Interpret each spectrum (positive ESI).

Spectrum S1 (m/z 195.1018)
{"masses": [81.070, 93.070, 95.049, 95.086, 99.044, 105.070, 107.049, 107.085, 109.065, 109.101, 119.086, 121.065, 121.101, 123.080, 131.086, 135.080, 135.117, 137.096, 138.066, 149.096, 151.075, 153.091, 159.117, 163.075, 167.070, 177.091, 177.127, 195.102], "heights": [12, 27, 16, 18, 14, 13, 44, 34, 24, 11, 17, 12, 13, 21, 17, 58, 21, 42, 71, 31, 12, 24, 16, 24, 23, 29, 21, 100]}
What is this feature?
C11H15O3+; most likely C11H14O3 as [M+H]+. No structure assigned. Retention time: 2.4 min.
Peak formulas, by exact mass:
195.102: C11H15O3+ precursor
177.091: C11H13O2+ (loss of H2O)
167.070: C9H11O3+ (loss of C2H4)
163.075: C10H11O2+ (loss of CH4O)
153.091: C9H13O2+ (loss of C2H2O)
151.075: C9H11O2+ (loss of C2H4O)
149.096: C10H13O+ (loss of CH2O2)
137.096: C9H13O+ (loss of C2H2O2)
135.080: C9H11O+ (loss of C2H4O2)
131.086: C10H11+ (loss of CH2O2 + H2O)
121.101: C9H13+ (loss of C2H2O3)
121.065: C8H9O+ (loss of C3H6O2)
119.086: C9H11+ (loss of C2H4O3)
109.101: C8H13+ (loss of C3H2O3)
109.065: C7H9O+ (loss of C4H6O2)
107.085: C8H11+ (loss of C3H4O3)
107.049: C7H7O+ (loss of C4H8O2)
105.070: C8H9+ (loss of C3H6O3)
99.044: C5H7O2+ (loss of C6H8O)
95.086: C7H11+ (loss of C4H4O3)
95.049: C6H7O+ (loss of C5H8O2)
93.070: C7H9+ (loss of C4H6O3)
81.070: C6H9+ (loss of C5H6O3)

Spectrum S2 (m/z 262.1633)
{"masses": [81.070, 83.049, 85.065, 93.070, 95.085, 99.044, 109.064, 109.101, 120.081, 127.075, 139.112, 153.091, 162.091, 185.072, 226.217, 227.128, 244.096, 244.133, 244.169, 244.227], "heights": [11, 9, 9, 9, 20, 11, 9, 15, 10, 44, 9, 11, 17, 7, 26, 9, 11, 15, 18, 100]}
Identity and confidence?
Ion formula probably C12H24NO5+. The call may need more than this one scan. Retention time: 2.6 min.

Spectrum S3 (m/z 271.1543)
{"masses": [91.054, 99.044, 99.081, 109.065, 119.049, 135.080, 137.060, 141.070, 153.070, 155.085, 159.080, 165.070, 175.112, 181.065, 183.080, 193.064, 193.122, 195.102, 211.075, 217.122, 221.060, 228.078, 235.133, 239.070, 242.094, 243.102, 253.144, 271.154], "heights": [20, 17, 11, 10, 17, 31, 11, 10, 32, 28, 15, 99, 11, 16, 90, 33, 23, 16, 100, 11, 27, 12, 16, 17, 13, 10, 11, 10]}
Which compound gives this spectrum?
Composition C14H23O5+; not identified further. A better scan would help confirm this. Retention time: 2.6 min.
Peak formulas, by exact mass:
271.154: C14H23O5+ precursor
253.144: C14H21O4+ (loss of H2O)
235.133: C14H19O3+ (loss of 2 H2O)
217.122: C14H17O2+ (loss of 3 H2O)
195.102: C11H15O3+ (loss of C3H8O2)
193.122: C12H17O2+ (loss of C2H6O3)
183.080: C13H11O+ (loss of CH12O4)
175.112: C12H15O+ (loss of C2H8O4)
159.080: C11H11O+ (loss of C3H12O4)
155.085: C12H11+ (loss of C2H12O5)
153.070: C12H9+ (loss of C2H14O5)
141.070: C11H9+ (loss of C3H14O5)
137.060: C8H9O2+ (loss of C6H14O3)
135.080: C9H11O+ (loss of C5H12O4)
119.049: C8H7O+ (loss of C6H16O4)
109.065: C7H9O+ (loss of C7H14O4)
99.081: C6H11O+ (loss of C8H12O4)
99.044: C5H7O2+ (loss of C9H16O3)
91.054: C7H7+ (loss of C7H16O5)

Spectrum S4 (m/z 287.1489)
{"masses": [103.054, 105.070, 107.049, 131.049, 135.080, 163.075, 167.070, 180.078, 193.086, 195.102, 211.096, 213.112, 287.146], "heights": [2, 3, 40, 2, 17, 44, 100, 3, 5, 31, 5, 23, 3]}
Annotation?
Tentatively COc1cc(CCCO)cc(OC)c1OC(CO)CO (C14H22O6, [M+H]+). Likely class: Benzene and substituted derivatives. Retention time: 2.6 min.
Ranked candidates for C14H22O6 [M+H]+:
COc1cc(CCCO)cc(OC)c1OC(CO)CO 68%
other 32%
Peak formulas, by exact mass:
287.146: C14H23O6+ precursor
213.112: C11H17O4+ (loss of C3H6O2)
211.096: C11H15O4+ (loss of C3H8O2)
195.102: C11H15O3+ (loss of C3H8O3)
193.086: C11H13O3+ (loss of C3H10O3)
167.070: C9H11O3+ (loss of C5H12O3)
135.080: C9H11O+ (loss of C5H12O5)
107.049: C7H7O+ (loss of C7H16O5)

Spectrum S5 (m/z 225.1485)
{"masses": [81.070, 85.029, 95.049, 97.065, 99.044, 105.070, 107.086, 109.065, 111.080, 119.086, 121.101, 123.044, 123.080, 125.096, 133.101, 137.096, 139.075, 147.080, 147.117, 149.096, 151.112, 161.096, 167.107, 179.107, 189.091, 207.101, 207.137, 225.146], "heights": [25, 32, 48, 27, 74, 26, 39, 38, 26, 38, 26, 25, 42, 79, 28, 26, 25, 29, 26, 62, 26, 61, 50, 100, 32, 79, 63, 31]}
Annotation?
C13H21O3+; most likely C13H20O3 as [M+H]+. No structure assigned. Retention time: 2.8 min.
Peak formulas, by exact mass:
225.146: C13H21O3+ precursor
207.137: C13H19O2+ (loss of H2O)
179.107: C11H15O2+ (loss of C2H6O)
167.107: C10H15O2+ (loss of C3H6O)
161.096: C11H13O+ (loss of C2H8O2)
151.112: C10H15O+ (loss of C3H6O2)
149.096: C10H13O+ (loss of C3H8O2)
147.117: C11H15+ (loss of C2H6O3)
147.080: C10H11O+ (loss of C3H10O2)
139.075: C8H11O2+ (loss of C5H10O)
137.096: C9H13O+ (loss of C4H8O2)
133.101: C10H13+ (loss of C3H8O3)
125.096: C8H13O+ (loss of C5H8O2)
123.044: C7H7O2+ (loss of C6H14O)
121.101: C9H13+ (loss of C4H8O3)
119.086: C9H11+ (loss of C4H10O3)
111.080: C7H11O+ (loss of C6H10O2)
109.065: C7H9O+ (loss of C6H12O2)
107.086: C8H11+ (loss of C5H10O3)
105.070: C8H9+ (loss of C5H12O3)
99.044: C5H7O2+ (loss of C8H14O)
97.065: C6H9O+ (loss of C7H12O2)
95.049: C6H7O+ (loss of C7H14O2)
85.029: C4H5O2+ (loss of C9H16O)
81.070: C6H9+ (loss of C7H12O3)

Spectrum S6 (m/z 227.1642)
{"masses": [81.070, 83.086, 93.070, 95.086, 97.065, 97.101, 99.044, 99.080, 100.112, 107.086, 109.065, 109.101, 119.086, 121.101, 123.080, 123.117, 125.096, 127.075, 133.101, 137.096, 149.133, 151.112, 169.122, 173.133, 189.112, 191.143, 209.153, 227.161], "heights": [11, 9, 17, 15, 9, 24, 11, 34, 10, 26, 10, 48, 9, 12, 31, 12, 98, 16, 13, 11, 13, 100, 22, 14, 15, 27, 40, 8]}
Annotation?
C13H23O3+; most likely C13H22O3 as [M+H]+. No structure assigned. Retention time: 2.9 min.
Ranked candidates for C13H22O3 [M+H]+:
6,6-dimethyl-2,5,10-undecanetrione, CC(=O)CCCC(C)(C)C(=O)CCC(C)=O 19%
other 81%
Peak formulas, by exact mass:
209.153: C13H21O2+ (loss of H2O)
191.143: C13H19O+ (loss of 2 H2O)
173.133: C13H17+ (loss of 3 H2O)
169.122: C10H17O2+ (loss of C3H6O)
151.112: C10H15O+ (loss of C3H8O2)
149.133: C11H17+ (loss of C2H6O3)
137.096: C9H13O+ (loss of C4H10O2)
133.101: C10H13+ (loss of C3H10O3)
127.075: C7H11O2+ (loss of C6H12O)
125.096: C8H13O+ (loss of C5H10O2)
123.117: C9H15+ (loss of C4H8O3)
121.101: C9H13+ (loss of C4H10O3)
119.086: C9H11+ (loss of C4H12O3)
109.101: C8H13+ (loss of C5H10O3)
109.065: C7H9O+ (loss of C6H14O2)
107.086: C8H11+ (loss of C5H12O3)
99.080: C6H11O+ (loss of C7H12O2)
99.044: C5H7O2+ (loss of C8H16O)
97.101: C7H13+ (loss of C6H10O3)
97.065: C6H9O+ (loss of C7H14O2)
95.086: C7H11+ (loss of C6H12O3)
93.070: C7H9+ (loss of C6H14O3)
83.086: C6H11+ (loss of C7H12O3)
81.070: C6H9+ (loss of C7H14O3)

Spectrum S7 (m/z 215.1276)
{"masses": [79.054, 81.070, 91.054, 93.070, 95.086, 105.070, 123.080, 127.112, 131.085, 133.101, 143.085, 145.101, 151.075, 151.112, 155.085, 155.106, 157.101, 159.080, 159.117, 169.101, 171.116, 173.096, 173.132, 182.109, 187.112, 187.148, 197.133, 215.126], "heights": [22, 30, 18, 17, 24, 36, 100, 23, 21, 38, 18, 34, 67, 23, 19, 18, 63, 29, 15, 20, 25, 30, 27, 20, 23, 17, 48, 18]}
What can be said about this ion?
C11H19O4+; most likely C11H18O4 as [M+H]+. No structure assigned. Retention time: 3.0 min.
Peak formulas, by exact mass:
215.126: C11H19O4+ precursor
155.106: C9H15O2+ (loss of C2H4O2)
151.112: C10H15O+ (loss of CH2O2 + H2O)
151.075: C9H11O2+ (loss of C2H8O2)
143.085: C11H11+ (loss of H8O4)
133.101: C10H13+ (loss of CH6O4)
131.085: C10H11+ (loss of CH8O4)
127.112: C8H15O+ (loss of C3H4O3)
105.070: C8H9+ (loss of C3H10O4)
95.086: C7H11+ (loss of C4H8O4)
93.070: C7H9+ (loss of C4H10O4)
91.054: C7H7+ (loss of C4H12O4)
81.070: C6H9+ (loss of C5H10O4)
79.054: C6H7+ (loss of C5H12O4)

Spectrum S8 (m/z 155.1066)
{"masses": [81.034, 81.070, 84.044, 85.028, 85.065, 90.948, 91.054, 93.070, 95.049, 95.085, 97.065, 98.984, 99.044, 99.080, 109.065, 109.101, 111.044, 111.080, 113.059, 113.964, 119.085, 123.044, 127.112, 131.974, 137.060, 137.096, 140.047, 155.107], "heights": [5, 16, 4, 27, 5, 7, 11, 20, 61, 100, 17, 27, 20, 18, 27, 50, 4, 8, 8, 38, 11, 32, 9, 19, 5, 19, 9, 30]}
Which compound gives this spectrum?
C9H15O2+; most likely C9H14O2 as [M+H]+. No structure assigned. Retention time: 3.1 min.
Peak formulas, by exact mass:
155.107: C9H15O2+ precursor
137.096: C9H13O+ (loss of H2O)
127.112: C8H15O+ (loss of CO)
119.085: C9H11+ (loss of 2 H2O)
113.059: C6H9O2+ (loss of C3H6)
111.080: C7H11O+ (loss of C2H4O)
111.044: C6H7O2+ (loss of C3H8)
109.101: C8H13+ (loss of CH2O2)
109.065: C7H9O+ (loss of C2H6O)
99.080: C6H11O+ (loss of C3H4O)
99.044: C5H7O2+ (loss of C4H8)
97.065: C6H9O+ (loss of C3H6O)
95.085: C7H11+ (loss of C2H4O2)
95.049: C6H7O+ (loss of C3H8O)
93.070: C7H9+ (loss of C2H6O2)
91.054: C7H7+ (loss of C2H8O2)
85.065: C5H9O+ (loss of C4H6O)
85.028: C4H5O2+ (loss of C5H10)
81.070: C6H9+ (loss of C3H6O2)
81.034: C5H5O+ (loss of C4H10O)

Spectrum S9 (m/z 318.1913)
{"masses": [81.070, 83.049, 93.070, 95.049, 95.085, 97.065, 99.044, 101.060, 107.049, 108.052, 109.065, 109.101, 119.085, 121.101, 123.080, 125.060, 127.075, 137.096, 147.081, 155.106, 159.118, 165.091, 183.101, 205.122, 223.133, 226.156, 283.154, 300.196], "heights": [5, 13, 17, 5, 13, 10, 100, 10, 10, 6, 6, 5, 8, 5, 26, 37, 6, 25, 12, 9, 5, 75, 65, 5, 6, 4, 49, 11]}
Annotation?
C15H28NO6+; most likely C15H24O6 as [M+NH4]+. No structure assigned. Retention time: 3.2 min.
Peak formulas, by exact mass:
283.154: C15H23O5+ (loss of H2O + NH3)
223.133: C13H19O3+ (loss of C2H9NO3)
205.122: C13H17O2+ (loss of C2H11NO4)
183.101: C10H15O3+ (loss of C5H13NO3)
165.091: C10H13O2+ (loss of C5H15NO4)
155.106: C9H15O2+ (loss of C6H13NO4)
147.081: C10H11O+ (loss of C5H17NO5)
137.096: C9H13O+ (loss of C6H15NO5)
127.075: C7H11O2+ (loss of C8H17NO4)
125.060: C7H9O2+ (loss of C8H19NO4)
121.101: C9H13+ (loss of C6H15NO6)
119.085: C9H11+ (loss of C6H17NO6)
109.101: C8H13+
109.065: C7H9O+
107.049: C7H7O+
101.060: C5H9O2+
99.044: C5H7O2+
97.065: C6H9O+
95.085: C7H11+
95.049: C6H7O+
93.070: C7H9+
83.049: C5H7O+
81.070: C6H9+

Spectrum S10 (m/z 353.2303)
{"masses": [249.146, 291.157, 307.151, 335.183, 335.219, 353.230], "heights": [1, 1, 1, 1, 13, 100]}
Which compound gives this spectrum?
Ion formula probably C18H34NaO5+. Retention time: 3.2 min.
Peak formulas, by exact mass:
353.230: C18H34NaO5+ precursor
335.219: C18H32NaO4+ (loss of H2O)
249.146: C13H22NaO3+ (loss of C5H12O2)

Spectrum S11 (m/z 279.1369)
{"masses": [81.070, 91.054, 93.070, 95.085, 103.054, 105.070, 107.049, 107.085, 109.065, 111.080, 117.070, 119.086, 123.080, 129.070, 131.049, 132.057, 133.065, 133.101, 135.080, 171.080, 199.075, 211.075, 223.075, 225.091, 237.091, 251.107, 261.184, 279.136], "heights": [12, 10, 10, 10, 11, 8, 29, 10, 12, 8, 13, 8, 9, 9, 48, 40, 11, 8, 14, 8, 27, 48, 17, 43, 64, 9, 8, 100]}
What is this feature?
Precursor loses C3H6 to 237.091, C4H8 to 223.075, C5H8 to 211.075. Formula candidates: C19H19O2+ 0.84; C11H23N2O4S+ 0.11. If C19H19O2+: main product ions: 251.107 C17H15O2+, 237.091 C16H13O2+, 225.091 C15H13O2+, 223.075 C15H11O2+, 211.075 C14H11O2+, 199.075 C13H11O2+, 171.080 C12H11O+, 135.080 C9H11O+, 133.101 C10H13+, 133.065 C9H9O+, 131.049 C9H7O+, 129.070 C10H9+, 119.086 C9H11+, 117.070 C9H9+, 111.080 C7H11O+, 109.065 C7H9O+, 107.085 C8H11+, 107.049 C7H7O+, 105.070 C8H9+, 103.054 C8H7+, 95.085 C7H11+, 93.070 C7H9+, 91.054 C7H7+, 81.070 C6H9+. Retention time: 3.3 min.

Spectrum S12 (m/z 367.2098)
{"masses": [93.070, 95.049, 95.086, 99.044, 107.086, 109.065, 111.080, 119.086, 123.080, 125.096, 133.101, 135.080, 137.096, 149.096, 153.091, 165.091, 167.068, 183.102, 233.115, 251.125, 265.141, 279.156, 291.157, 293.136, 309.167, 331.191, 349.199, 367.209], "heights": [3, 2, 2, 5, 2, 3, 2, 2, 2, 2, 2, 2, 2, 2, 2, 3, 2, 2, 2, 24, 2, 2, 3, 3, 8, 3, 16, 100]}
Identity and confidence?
Reads as magnesium adduct ion (MgC16H36O5Cl+). Retention time: 3.4 min.

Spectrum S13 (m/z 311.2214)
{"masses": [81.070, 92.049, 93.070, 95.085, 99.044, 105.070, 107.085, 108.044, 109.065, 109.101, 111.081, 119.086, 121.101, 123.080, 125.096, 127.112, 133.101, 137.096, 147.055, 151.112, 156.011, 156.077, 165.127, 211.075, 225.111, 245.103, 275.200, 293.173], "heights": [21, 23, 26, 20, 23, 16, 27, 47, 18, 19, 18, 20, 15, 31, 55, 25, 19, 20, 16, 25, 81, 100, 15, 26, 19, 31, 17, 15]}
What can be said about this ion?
Composition C18H31O4+; not identified further. A better scan would help confirm this. Retention time: 3.5 min.
Peak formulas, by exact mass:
275.200: C18H27O2+ (loss of 2 H2O)
225.111: C12H17O4+ (loss of C6H14)
165.127: C11H17O+ (loss of C7H14O3)
151.112: C10H15O+ (loss of C8H16O3)
137.096: C9H13O+ (loss of C9H18O3)
133.101: C10H13+ (loss of C8H18O4)
127.112: C8H15O+ (loss of C10H16O3)
125.096: C8H13O+ (loss of C10H18O3)
121.101: C9H13+ (loss of C9H18O4)
119.086: C9H11+ (loss of C9H20O4)
111.081: C7H11O+
109.101: C8H13+
109.065: C7H9O+
107.085: C8H11+
105.070: C8H9+
99.044: C5H7O2+
95.085: C7H11+
93.070: C7H9+
81.070: C6H9+

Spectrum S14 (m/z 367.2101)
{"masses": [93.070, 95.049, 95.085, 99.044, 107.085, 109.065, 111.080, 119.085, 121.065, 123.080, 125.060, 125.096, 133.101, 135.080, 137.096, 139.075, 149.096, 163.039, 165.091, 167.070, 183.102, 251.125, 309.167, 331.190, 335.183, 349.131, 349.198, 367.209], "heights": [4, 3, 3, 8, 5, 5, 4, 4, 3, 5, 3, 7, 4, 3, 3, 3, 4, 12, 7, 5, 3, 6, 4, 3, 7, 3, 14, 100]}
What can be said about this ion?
Composition C20H31O6+; not identified further. A better scan would help confirm this. Retention time: 3.5 min.
Peak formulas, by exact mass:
367.209: C20H31O6+ precursor
331.190: C20H27O4+ (loss of 2 H2O)
183.102: C10H15O3+ (loss of C10H16O3)
167.070: C9H11O3+
165.091: C10H13O2+
163.039: C9H7O3+
149.096: C10H13O+
139.075: C8H11O2+
137.096: C9H13O+
135.080: C9H11O+
133.101: C10H13+
125.096: C8H13O+
125.060: C7H9O2+
121.065: C8H9O+
119.085: C9H11+
111.080: C7H11O+
109.065: C7H9O+
107.085: C8H11+
99.044: C5H7O2+
95.085: C7H11+
95.049: C6H7O+
93.070: C7H9+

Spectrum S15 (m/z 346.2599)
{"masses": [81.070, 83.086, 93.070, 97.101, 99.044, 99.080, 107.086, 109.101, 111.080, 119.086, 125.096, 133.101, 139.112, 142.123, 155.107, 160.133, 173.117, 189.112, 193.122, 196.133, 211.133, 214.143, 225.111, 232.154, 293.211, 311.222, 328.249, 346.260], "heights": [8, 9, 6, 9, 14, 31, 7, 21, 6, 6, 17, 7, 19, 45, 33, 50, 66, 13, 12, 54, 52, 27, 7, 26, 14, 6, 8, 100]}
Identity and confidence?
C18H36NO5+; most likely C18H35NO5 as [M+H]+. No structure assigned. Retention time: 3.5 min.
Peak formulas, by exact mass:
346.260: C18H36NO5+ precursor
328.249: C18H34NO4+ (loss of H2O)
311.222: C18H31O4+ (loss of H2O + NH3)
293.211: C18H29O3+ (loss of 2 H2O + NH3)
232.154: C11H22NO4+ (loss of C7H14O)
214.143: C11H20NO3+ (loss of C7H16O2)
189.112: C9H17O4+ (loss of C9H19NO)
173.117: C9H17O3+ (loss of C9H19NO2)
160.133: C8H18NO2+ (loss of C10H18O3)
155.107: C9H15O2+ (loss of C9H21NO3)
142.123: C8H16NO+
139.112: C9H15O+
133.101: C10H13+
125.096: C8H13O+
119.086: C9H11+
111.080: C7H11O+
109.101: C8H13+
107.086: C8H11+
99.080: C6H11O+
99.044: C5H7O2+
97.101: C7H13+
93.070: C7H9+
83.086: C6H11+
81.070: C6H9+

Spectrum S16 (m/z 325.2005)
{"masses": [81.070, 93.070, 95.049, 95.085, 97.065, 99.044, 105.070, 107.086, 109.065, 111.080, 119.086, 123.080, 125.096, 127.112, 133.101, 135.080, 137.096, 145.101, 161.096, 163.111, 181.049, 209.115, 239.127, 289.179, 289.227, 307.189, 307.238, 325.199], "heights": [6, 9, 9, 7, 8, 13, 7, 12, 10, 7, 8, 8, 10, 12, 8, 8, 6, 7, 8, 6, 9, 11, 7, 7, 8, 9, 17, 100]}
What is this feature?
Composition C18H29O5+; not identified further. Retention time: 3.6 min.
Peak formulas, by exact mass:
325.199: C18H29O5+ precursor
307.189: C18H27O4+ (loss of H2O)
289.179: C18H25O3+ (loss of 2 H2O)
239.127: C13H19O4+ (loss of C5H10O)
181.049: C9H9O4+ (loss of C9H20O)
163.111: C11H15O+ (loss of C7H14O4)
161.096: C11H13O+ (loss of C7H16O4)
145.101: C11H13+ (loss of C7H16O5)
137.096: C9H13O+ (loss of C9H16O4)
135.080: C9H11O+ (loss of C9H18O4)
133.101: C10H13+ (loss of C8H16O5)
127.112: C8H15O+ (loss of C10H14O4)
125.096: C8H13O+
119.086: C9H11+
111.080: C7H11O+
109.065: C7H9O+
107.086: C8H11+
105.070: C8H9+
99.044: C5H7O2+
97.065: C6H9O+
95.085: C7H11+
95.049: C6H7O+
93.070: C7H9+
81.070: C6H9+

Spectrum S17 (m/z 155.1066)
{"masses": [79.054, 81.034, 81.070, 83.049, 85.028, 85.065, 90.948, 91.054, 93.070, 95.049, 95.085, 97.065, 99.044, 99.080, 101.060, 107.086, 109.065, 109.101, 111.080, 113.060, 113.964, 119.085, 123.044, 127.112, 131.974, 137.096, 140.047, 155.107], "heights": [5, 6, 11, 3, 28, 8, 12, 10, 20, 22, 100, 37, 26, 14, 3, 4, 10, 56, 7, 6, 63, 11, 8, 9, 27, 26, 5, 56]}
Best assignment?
C9H15O2+; most likely C9H14O2 as [M+H]+. No structure assigned. Retention time: 3.6 min.
Ranked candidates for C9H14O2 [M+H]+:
4-Oxo-2-nonenal, CCCCCC(=O)C=CC=O 8%
5-pentyl-3H-furan-2-one, CCCCCC1=CCC(=O)O1 8%
2-propan-2-ylcyclohexane-1,4-dione, CC(C)C1CC(=O)CCC1=O 3%
other 81%
Peak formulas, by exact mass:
155.107: C9H15O2+ precursor
137.096: C9H13O+ (loss of H2O)
127.112: C8H15O+ (loss of CO)
119.085: C9H11+ (loss of 2 H2O)
113.060: C6H9O2+ (loss of C3H6)
111.080: C7H11O+ (loss of C2H4O)
109.101: C8H13+ (loss of CH2O2)
109.065: C7H9O+ (loss of C2H6O)
99.080: C6H11O+ (loss of C3H4O)
99.044: C5H7O2+ (loss of C4H8)
97.065: C6H9O+ (loss of C3H6O)
95.085: C7H11+ (loss of C2H4O2)
95.049: C6H7O+ (loss of C3H8O)
93.070: C7H9+ (loss of C2H6O2)
91.054: C7H7+ (loss of C2H8O2)
85.065: C5H9O+ (loss of C4H6O)
85.028: C4H5O2+ (loss of C5H10)
81.070: C6H9+ (loss of C3H6O2)
81.034: C5H5O+ (loss of C4H10O)
79.054: C6H7+ (loss of C3H8O2)

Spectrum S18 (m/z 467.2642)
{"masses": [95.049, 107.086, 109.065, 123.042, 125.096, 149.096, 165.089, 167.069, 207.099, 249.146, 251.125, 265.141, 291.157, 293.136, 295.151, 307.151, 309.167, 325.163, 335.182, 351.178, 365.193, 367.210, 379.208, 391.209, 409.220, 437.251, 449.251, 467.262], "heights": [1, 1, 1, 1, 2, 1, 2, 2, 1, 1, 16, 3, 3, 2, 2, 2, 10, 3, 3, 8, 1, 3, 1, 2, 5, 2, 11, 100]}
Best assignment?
Ion formula probably C23H40NaO8+. A better scan would help confirm this. Retention time: 3.6 min.
Peak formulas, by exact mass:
467.262: C23H40NaO8+ precursor
449.251: C23H38NaO7+ (loss of H2O)
437.251: C22H38NaO7+ (loss of CH2O)
379.208: C19H32NaO6+ (loss of C4H8O2)
365.193: C18H30NaO6+ (loss of C5H10O2)
351.178: C17H28NaO6+ (loss of C6H12O2)
335.182: C17H28NaO5+ (loss of C6H12O3)
325.163: C15H26NaO6+ (loss of C8H14O2)
309.167: C15H26NaO5+ (loss of C8H14O3)
307.151: C15H24NaO5+ (loss of C8H16O3)
295.151: C14H24NaO5+ (loss of C9H16O3)
293.136: C14H22NaO5+ (loss of C9H18O3)
291.157: C15H24NaO4+ (loss of C8H16O4)
265.141: C13H22NaO4+
251.125: C12H20NaO4+
249.146: C13H22NaO3+
207.099: C10H16NaO3+
167.069: C7H12NaO3+
165.089: C8H14NaO2+
149.096: C10H13O+
125.096: C8H13O+
123.042: C5H8NaO2+
109.065: C7H9O+
107.086: C8H11+
95.049: C6H7O+

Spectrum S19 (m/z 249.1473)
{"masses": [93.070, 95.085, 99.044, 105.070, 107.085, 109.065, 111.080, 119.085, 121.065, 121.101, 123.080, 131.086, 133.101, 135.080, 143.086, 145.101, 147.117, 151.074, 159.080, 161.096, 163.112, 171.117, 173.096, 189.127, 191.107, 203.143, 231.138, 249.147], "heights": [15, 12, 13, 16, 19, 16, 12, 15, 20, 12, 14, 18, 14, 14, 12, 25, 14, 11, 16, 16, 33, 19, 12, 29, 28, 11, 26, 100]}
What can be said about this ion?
Composition C15H21O3+; not identified further. A better scan would help confirm this. Retention time: 3.6 min.
Peak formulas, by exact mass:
249.147: C15H21O3+ precursor
231.138: C15H19O2+ (loss of H2O)
203.143: C14H19O+ (loss of CH2O2)
191.107: C12H15O2+ (loss of C3H6O)
189.127: C13H17O+ (loss of C2H4O2)
173.096: C12H13O+ (loss of C3H8O2)
171.117: C13H15+ (loss of C2H6O3)
163.112: C11H15O+ (loss of C4H6O2)
161.096: C11H13O+ (loss of C4H8O2)
159.080: C11H11O+ (loss of C4H10O2)
151.074: C9H11O2+ (loss of C6H10O)
147.117: C11H15+ (loss of C4H6O3)
145.101: C11H13+ (loss of C4H8O3)
143.086: C11H11+ (loss of C4H10O3)
135.080: C9H11O+ (loss of C6H10O2)
133.101: C10H13+ (loss of C5H8O3)
131.086: C10H11+ (loss of C5H10O3)
121.101: C9H13+ (loss of C6H8O3)
121.065: C8H9O+ (loss of C7H12O2)
119.085: C9H11+ (loss of C6H10O3)
111.080: C7H11O+ (loss of C8H10O2)
109.065: C7H9O+ (loss of C8H12O2)
107.085: C8H11+ (loss of C7H10O3)
105.070: C8H9+ (loss of C7H12O3)
99.044: C5H7O2+ (loss of C10H14O)
95.085: C7H11+ (loss of C8H10O3)
93.070: C7H9+ (loss of C8H12O3)

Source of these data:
Organism listed for the study: Homo sapiens
MS platform: Q Exactive
Study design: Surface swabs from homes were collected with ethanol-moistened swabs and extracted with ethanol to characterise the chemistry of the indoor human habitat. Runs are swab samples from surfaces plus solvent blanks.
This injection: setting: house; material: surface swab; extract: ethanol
Title: Homechem LCMS data
